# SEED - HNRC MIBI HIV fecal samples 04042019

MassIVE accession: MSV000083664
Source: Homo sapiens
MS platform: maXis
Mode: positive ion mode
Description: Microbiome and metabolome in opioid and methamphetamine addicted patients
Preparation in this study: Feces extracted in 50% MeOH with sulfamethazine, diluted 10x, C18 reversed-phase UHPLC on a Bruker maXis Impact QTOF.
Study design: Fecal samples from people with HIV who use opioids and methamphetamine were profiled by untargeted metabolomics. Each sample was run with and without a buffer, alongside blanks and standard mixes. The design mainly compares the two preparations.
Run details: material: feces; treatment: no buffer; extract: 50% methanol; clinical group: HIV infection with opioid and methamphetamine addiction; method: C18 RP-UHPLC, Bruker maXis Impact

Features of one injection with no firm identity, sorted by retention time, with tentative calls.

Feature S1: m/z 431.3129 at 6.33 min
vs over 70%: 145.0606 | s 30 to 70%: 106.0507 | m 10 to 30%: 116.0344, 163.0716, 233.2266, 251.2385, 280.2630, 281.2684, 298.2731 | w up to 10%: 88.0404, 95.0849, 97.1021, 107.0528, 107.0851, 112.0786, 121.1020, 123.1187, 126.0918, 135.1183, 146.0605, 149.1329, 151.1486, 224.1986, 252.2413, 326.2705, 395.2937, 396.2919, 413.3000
Tentatively N-3-hydroxy-13-methyl-hexadecanoyl glycyl-serine, CC(C)CCCCCCCCCCCC(O)CC(=O)NCC(=O)NC(CO)C(=O)O or a related isomer (C22H42N2O6, [M+H]+). Likely class: Carboxylic acids and derivatives.
Peak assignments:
  95.0849 = C7H11+
  106.0507 = C3H8NO3+
  116.0344 = C4H6NO3+
  121.1020 = C9H13+
  145.0606 = C5H9N2O3+
  163.0716 = C5H11N2O4+
  233.2266 = C17H29+ (loss of C5H14N2O6)
  251.2385 = C17H31O+ (loss of C5H12N2O5)
  280.2630 = C18H34NO+ (loss of C4H9NO5)
  326.2705 = C19H36NO3+ (loss of C3H7NO3)
  395.2937 = C22H39N2O4+ (loss of 2 H2O)
  413.3000 = C22H41N2O5+ (loss of H2O)
Candidates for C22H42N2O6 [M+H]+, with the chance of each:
  N-3-hydroxy-13-methyl-hexadecanoyl glycyl-serine, CC(C)CCCCCCCCCCCC(O)CC(=O)NCC(=O)NC(CO)C(=O)O, p=64%
  CCCCCCCCCCCCCCC(O)CC(=O)NCC(=O)NC(CO)C(=O)O (in silico), p=4%
  not listed, p=32%

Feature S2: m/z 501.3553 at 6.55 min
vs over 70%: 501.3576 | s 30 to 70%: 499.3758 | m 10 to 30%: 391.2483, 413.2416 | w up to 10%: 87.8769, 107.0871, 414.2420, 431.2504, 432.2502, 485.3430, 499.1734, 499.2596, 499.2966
Ion formula probably C29H50NaO5+. This ion alone may not settle the call.

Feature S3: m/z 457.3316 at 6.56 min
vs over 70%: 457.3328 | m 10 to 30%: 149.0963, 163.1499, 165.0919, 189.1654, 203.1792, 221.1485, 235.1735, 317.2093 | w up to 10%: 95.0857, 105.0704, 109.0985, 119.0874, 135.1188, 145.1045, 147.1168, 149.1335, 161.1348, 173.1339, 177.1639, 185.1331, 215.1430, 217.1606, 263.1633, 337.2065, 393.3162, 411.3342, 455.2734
C29H45O4+; most likely C29H44O4 as [M+H]+. No structure assigned.

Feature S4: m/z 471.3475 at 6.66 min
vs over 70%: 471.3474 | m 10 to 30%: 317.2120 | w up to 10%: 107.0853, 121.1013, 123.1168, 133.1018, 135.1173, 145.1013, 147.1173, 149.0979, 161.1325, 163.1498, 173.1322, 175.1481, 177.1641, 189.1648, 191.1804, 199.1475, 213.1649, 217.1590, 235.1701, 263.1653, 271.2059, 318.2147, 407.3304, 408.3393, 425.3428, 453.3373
Likely enoxolone, CC1(C(=O)O)CCC2(C)CCC3(C)C(=CC(=O)C4C5(C)CCC(O)C(C)(C)C5CCC43C)C2C1 (C30H46O4, [M+H]+).
Peak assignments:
  107.0853 = C8H11+
  121.1013 = C9H13+
  123.1168 = C9H15+
  133.1018 = C10H13+
  135.1173 = C10H15+
  145.1013 = C11H13+
  147.1173 = C11H15+
  161.1325 = C12H17+
  173.1322 = C13H17+
  175.1481 = C13H19+
  177.1641 = C13H21+
  189.1648 = C14H21+
  191.1804 = C14H23+
  213.1649 = C16H21+
  217.1590 = C15H21O+
  235.1701 = C15H23O2+
  263.1653 = C16H23O3+
  271.2059 = C19H27O+
  317.2120 = C20H29O3+ (loss of C10H18O)
  407.3304 = C29H43O+ (loss of CH2O2 + H2O)
  408.3393 = C29H44O+•
  425.3428 = C29H45O2+ (loss of CH2O2)
  453.3373 = C30H45O3+ (loss of H2O)
  471.3474 = C30H47O4+ (precursor)
Candidates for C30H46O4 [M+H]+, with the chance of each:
  enoxolone, CC1(C(=O)O)CCC2(C)CCC3(C)C(=CC(=O)C4C5(C)CCC(O)C(C)(C)C5CCC43C)C2C1, p=85%
  not listed, p=15%

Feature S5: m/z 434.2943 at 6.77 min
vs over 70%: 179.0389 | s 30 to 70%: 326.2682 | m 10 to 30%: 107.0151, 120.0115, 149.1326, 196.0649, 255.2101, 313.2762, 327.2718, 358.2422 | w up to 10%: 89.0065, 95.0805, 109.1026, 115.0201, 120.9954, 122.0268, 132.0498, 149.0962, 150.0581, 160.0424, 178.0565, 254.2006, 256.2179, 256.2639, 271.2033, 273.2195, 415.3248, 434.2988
The ion is C22H44NO5S+. Likely class: Carboxylic acids and derivatives.
Peak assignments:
  89.0065 = C3H5OS+
  120.0115 = C3H6NO2S+
  120.9954 = C3H5O3S+
  122.0268 = C3H8NO2S+
  149.0962 = C10H13O+
  149.1326 = C11H17+
  150.0581 = C5H12NO2S+
  160.0424 = C6H10NO2S+
  196.0649 = C6H14NO4S+
  255.2101 = C19H27+ (loss of C3H17NO5S)
  256.2639 = C16H34NO+ (loss of C6H10O4S)
  313.2762 = C19H37O3+ (loss of C3H7NO2S)
  326.2682 = C19H36NO3+ (loss of C3H8O2S)
  358.2422 = C19H36NO3S+ (loss of C3H8O2)
  434.2988 = C22H44NO5S+ (precursor)

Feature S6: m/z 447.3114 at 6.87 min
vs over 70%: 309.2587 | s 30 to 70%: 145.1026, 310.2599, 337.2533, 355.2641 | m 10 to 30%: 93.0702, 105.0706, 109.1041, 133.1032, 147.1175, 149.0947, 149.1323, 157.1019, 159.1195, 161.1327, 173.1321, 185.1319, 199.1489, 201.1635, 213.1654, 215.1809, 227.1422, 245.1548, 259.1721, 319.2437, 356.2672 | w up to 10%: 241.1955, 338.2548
C27H43O5+; most likely C27H42O5 as [M+H]+. No structure assigned. Likely class: Steroids and steroid derivatives.
Peak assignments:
  93.0702 = C7H9+
  105.0706 = C8H9+
  147.1175 = C11H15+
  149.1323 = C11H17+
  157.1019 = C12H13+
  161.1327 = C12H17+
  173.1321 = C13H17+
  199.1489 = C15H19+
  201.1635 = C15H21+
  213.1654 = C16H21+
  215.1809 = C16H23+
  241.1955 = C18H25+
  245.1548 = C16H21O2+
  309.2587 = C23H33+ (loss of C4H10O5)
  319.2437 = C24H31+ (loss of C3H12O5)
  337.2533 = C24H33O+ (loss of C3H10O4)
  355.2641 = C24H35O2+ (loss of C3H8O3)
Candidates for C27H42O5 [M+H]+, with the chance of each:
  COC(=O)CCC(C)C1CCC2C3CCC4CC(OC(C)=O)CCC4(C)C3CC(=O)C12C, p=10%
  CCC(=O)OC1CCC2(C)C(CCC3C2CC(=O)C2(C)C(C(C)CCC(=O)O)CCC32)C1 (in silico), p=3%
  not listed, p=87%

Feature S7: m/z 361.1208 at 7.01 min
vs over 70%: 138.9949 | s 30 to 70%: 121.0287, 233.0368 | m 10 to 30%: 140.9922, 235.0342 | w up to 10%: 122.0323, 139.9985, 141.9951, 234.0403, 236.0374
Likely Fenofibrate, CC(C)OC(=O)C(C)(C)Oc1ccc(C(=O)c2ccc(Cl)cc2)cc1 (C20H21ClO4, [M+H]+). Likely class: Benzene and substituted derivatives.
Peak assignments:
  121.0287 = C7H5O2+
  138.9949 = C7H4ClO+
  233.0368 = C13H10ClO2+ (loss of C7H12O2)
Candidates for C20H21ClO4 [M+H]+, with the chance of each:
  Fenofibrate, CC(C)OC(=O)C(C)(C)Oc1ccc(C(=O)c2ccc(Cl)cc2)cc1, p=86%
  propyl 2-[4-(4-chlorobenzoyl)phenoxy]-2-methylpropanoate, CCCOC(=O)C(C)(C)Oc1ccc(C(=O)c2ccc(Cl)cc2)cc1, p=6%
  not listed, p=8%

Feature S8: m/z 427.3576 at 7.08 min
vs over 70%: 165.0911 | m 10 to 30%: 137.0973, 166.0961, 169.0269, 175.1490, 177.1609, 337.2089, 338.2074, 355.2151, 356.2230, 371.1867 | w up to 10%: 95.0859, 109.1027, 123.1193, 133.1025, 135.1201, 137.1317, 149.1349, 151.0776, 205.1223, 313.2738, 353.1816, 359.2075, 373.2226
Ion formula probably C29H47O2+.
Peak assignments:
  95.0859 = C7H11+
  133.1025 = C10H13+
  137.0973 = C9H13O+
  165.0911 = C10H13O2+
  175.1490 = C13H19+
  205.1223 = C13H17O2+
Candidates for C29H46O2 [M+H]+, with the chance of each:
  CC(C)=CCCC(C)=CCCC(C)CCCC1(C)CCc2c(C)c(O)c(C)c(C)c2O1, p=44%
  CC(C)=CCCC(C)=CCCC(C)=CCCC(C)CCc1c(C)c(O)c(C)c(C)c1O, p=4%
  not listed, p=52%

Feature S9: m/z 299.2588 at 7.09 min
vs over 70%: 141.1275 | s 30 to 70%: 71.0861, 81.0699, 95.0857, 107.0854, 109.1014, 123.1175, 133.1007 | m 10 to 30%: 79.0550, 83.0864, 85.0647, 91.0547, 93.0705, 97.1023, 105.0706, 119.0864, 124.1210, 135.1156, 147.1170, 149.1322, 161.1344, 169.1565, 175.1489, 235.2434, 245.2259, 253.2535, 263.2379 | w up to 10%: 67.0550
[M+H]+ of C18H34O3; best candidate, uncertain: 10-Oxooctadecanoic acid, CCCCCCCCC(=O)CCCCCCCCC(=O)O. Likely class: Fatty Acyls.
Peak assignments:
  67.0550 = C5H7+
  71.0861 = C5H11+
  79.0550 = C6H7+
  81.0699 = C6H9+
  83.0864 = C6H11+
  85.0647 = C5H9O+
  91.0547 = C7H7+
  93.0705 = C7H9+
  95.0857 = C7H11+
  97.1023 = C7H13+
  105.0706 = C8H9+ (loss of C10H26O3)
  107.0854 = C8H11+ (loss of C10H24O3)
  109.1014 = C8H13+ (loss of C10H22O3)
  119.0864 = C9H11+ (loss of C9H24O3)
  123.1175 = C9H15+ (loss of C9H20O3)
  133.1007 = C10H13+ (loss of C8H22O3)
  141.1275 = C9H17O+ (loss of C9H18O2)
  147.1170 = C11H15+ (loss of C7H20O3)
  149.1322 = C11H17+ (loss of C7H18O3)
  235.2434 = C17H31+ (loss of CH2O2 + H2O)
  245.2259 = C18H29+ (loss of 3 H2O)
  253.2535 = C17H33O+ (loss of CH2O2)
  263.2379 = C18H31O+ (loss of 2 H2O)
Candidates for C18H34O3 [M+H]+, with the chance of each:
  10-Oxooctadecanoic acid, CCCCCCCCC(=O)CCCCCCCCC(=O)O, p=65%
  not listed, p=35%

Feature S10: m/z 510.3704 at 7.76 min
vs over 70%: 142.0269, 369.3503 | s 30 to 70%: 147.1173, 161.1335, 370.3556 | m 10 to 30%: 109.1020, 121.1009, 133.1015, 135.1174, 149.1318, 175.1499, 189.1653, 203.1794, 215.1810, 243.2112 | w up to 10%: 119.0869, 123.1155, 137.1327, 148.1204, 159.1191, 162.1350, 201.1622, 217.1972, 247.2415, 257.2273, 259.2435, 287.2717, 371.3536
[M+H]+ of C29H52NO4P; best candidate, uncertain: CC(C)CCCC(C)C1CCC2C3CC=C4CC(OP(=O)(O)OCCN)CCC4(C)C3CCC12C. Likely class: Steroids and steroid derivatives.
Peak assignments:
  109.1020 = C8H13+
  121.1009 = C9H13+
  133.1015 = C10H13+
  135.1174 = C10H15+
  137.1327 = C10H17+
  142.0269 = C2H9NO4P+
  147.1173 = C11H15+
  161.1335 = C12H17+
  189.1653 = C14H21+
  203.1794 = C15H23+
  215.1810 = C16H23+
  243.2112 = C18H27+
  247.2415 = C18H31+
  257.2273 = C19H29+
  259.2435 = C19H31+
Candidates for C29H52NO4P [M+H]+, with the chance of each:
  CC(C)CCCC(C)C1CCC2C3CC=C4CC(OP(=O)(O)OCCN)CCC4(C)C3CCC12C, p=57%
  CC(C)CCCC(C)C1CCC2C3CC=C4CC(NCCOP(=O)(O)O)CCC4(C)C3CCC12C (in silico), p=4%
  not listed, p=39%

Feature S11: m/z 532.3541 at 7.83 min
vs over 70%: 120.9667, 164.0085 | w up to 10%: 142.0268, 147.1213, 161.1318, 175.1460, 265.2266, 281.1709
Tentatively CC(C)CCCC(C)C1CCC2C3CC=C4CC(OP(=O)(O)OCCN)CCC4(C)C3CCC12C or a related isomer (C29H52NO4P, [M+Na]+). Likely class: Steroids and steroid derivatives.
Peak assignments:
  164.0085 = C2H8NNaO4P+
Candidates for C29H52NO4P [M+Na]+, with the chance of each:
  CC(C)CCCC(C)C1CCC2C3CC=C4CC(OP(=O)(O)OCCN)CCC4(C)C3CCC12C, p=25%
  not listed, p=75%

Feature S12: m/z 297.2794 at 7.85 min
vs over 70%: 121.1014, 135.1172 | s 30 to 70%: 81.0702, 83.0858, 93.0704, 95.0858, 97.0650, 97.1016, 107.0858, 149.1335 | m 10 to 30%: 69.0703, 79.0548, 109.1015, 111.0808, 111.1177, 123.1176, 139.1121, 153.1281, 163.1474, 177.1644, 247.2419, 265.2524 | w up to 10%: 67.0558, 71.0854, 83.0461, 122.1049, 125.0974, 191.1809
C19H37O2+; most likely C19H36O2 as [M+H]+. No structure assigned. Likely class: Fatty Acyls.
Peak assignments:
  69.0703 = C5H9+
  71.0854 = C5H11+
  79.0548 = C6H7+
  81.0702 = C6H9+
  83.0858 = C6H11+
  93.0704 = C7H9+
  95.0858 = C7H11+
  97.0650 = C6H9O+
  97.1016 = C7H13+
  107.0858 = C8H11+ (loss of C11H26O2)
  109.1015 = C8H13+ (loss of C11H24O2)
  111.0808 = C7H11O+ (loss of C12H26O)
  111.1177 = C8H15+ (loss of C11H22O2)
  121.1014 = C9H13+ (loss of C10H24O2)
  123.1176 = C9H15+ (loss of C10H22O2)
  125.0974 = C8H13O+ (loss of C11H24O)
  135.1172 = C10H15+ (loss of C9H22O2)
  139.1121 = C9H15O+ (loss of C10H22O)
  149.1335 = C11H17+ (loss of C8H20O2)
  153.1281 = C10H17O+ (loss of C9H20O)
  247.2419 = C18H31+ (loss of CH6O2)
  265.2524 = C18H33O+ (loss of CH4O)

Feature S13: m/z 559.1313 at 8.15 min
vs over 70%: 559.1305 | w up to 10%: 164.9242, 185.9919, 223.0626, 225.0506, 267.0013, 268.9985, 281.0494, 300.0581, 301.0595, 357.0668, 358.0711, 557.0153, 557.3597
Reads as siloxane background ion. This scan alone may not settle the call.

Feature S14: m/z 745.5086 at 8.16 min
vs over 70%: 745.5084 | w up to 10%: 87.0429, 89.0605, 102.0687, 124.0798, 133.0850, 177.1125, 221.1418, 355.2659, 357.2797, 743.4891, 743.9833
Ion formula probably C40H73O12+. This scan alone may not settle the call.

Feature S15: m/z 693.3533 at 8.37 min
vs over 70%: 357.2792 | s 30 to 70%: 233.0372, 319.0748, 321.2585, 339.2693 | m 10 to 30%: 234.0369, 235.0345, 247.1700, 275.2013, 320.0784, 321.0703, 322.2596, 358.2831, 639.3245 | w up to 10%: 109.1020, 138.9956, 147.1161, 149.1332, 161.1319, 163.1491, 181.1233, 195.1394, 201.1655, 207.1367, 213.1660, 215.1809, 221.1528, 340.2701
C41H54ClO7+; most likely C41H53ClO7 as [M+H]+. No structure assigned.
Peak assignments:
  109.1020 = C8H13+
  138.9956 = C7H4ClO+
  149.1332 = C11H17+
  163.1491 = C12H19+
  181.1233 = C11H17O2+
  195.1394 = C12H19O2+
  215.1809 = C16H23+
  233.0372 = C13H10ClO2+
  247.1700 = C16H23O2+
  275.2013 = C18H27O2+
  321.2585 = C24H33+
  339.2693 = C24H35O+
  357.2792 = C24H37O2+
  639.3245 = C41H48ClO4+ (loss of 3 H2O)
Candidates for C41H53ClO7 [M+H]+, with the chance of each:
  CC(CCC(=O)O)C1CCC2C3C(O)CC4CC(OC(=O)C(C)(C)Oc5ccc(C(=O)c6ccc(Cl)cc6)cc5)CCC4(C)C3CCC12C (in silico), p=19%
  not listed, p=81%

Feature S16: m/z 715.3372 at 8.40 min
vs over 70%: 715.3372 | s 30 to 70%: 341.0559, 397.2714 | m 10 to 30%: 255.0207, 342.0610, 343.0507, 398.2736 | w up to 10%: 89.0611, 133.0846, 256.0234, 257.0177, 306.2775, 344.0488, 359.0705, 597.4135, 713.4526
C41H53ClNaO7+; most likely C41H53ClO7 as [M+Na]+. No structure assigned. This ion alone may not settle the call.
Peak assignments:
  341.0559 = C17H15ClNaO4+
  343.0507 = C20H13ClNaO2+
  715.3372 = C41H53ClNaO7+ (precursor)

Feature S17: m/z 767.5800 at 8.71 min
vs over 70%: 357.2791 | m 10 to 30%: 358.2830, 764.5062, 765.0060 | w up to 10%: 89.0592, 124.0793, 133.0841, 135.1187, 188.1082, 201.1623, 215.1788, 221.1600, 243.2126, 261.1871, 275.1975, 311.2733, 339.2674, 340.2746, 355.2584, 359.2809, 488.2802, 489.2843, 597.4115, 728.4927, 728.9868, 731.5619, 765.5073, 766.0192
Tentatively CC(CCC(=O)OC1CCC2(C)C(CCC3C2CC(O)C2(C)C(C(C)CCC(=O)O)CCC32)C1)C1CCC2C3CCC4CC(O)CCC4(C)C3CC(O)C12C or a related isomer (C48H78O7, [M+H]+). Likely class: Steroids and steroid derivatives. This scan alone may not settle the call.
Peak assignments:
  339.2674 = C24H35O+
  357.2791 = C24H37O2+
  489.2843 = C28H41O7+
Candidates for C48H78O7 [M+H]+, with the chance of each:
  CC(CCC(=O)OC1CCC2(C)C(C1)CC(O)C1C2CCC2(C)C(C(C)CCC(=O)O)CCC12)C1CCC2C3C(O)CC4CC(O)CCC4(C)C3CCC12C, p=10%
  CC(CCC(=O)OC1CCC2(C)C(CCC3C2CC(O)C2(C)C(C(C)CCC(=O)O)CCC32)C1)C1CCC2C3CCC4CC(O)CCC4(C)C3CC(O)C12C, p=7%
  CC(CCC(=O)O)C1CCC2C3C(O)CC4CC(OC(=O)CCC(C)C5CCC6C7CCC8CC(O)CCC8(C)C7CC(O)C56C)CCC4(C)C3CCC12C, p=3%
  CC(CCC(=O)OC1CCC2(C)C(C1)CC(O)C1C2CCC2(C)C(C(C)CCC(=O)O)CCC12)C1CCC2C3CC(O)C4CC(O)CCC4(C)C3CCC12C, p=3%
  CC(CCC(=O)OC1CC2CC(O)CCC2(C)C2CCC3(C)C(C(C)CCC(=O)O)CCC3C12)C1CCC2C3C(O)CC4CC(O)CCC4(C)C3CCC12C, p=3%
  not listed, p=74%

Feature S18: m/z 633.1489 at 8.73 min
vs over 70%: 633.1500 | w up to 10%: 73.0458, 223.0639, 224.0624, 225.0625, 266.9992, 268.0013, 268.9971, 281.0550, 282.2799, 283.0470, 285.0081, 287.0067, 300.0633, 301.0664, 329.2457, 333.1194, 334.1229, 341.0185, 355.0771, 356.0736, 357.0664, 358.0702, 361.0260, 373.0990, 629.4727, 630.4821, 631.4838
Reads as siloxane background ion. This scan alone may not settle the call.

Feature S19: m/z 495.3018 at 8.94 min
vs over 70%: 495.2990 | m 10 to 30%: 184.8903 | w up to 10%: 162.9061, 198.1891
Ion formula probably C33H39N2O2+.
